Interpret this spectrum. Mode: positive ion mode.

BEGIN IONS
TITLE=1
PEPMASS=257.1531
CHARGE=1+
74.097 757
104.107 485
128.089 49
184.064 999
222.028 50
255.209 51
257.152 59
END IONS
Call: Low-mass fragments fit 104.107 C5H14NO+, 74.097 C4H12N+. Often a marker: 104.107 (choline); isomers are possible. Elutes at 1.4 min.

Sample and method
Source: Camellia sinensis
MS platform: Thermo Q-Exactive Focus
Run details: material: dark tea leaves
Data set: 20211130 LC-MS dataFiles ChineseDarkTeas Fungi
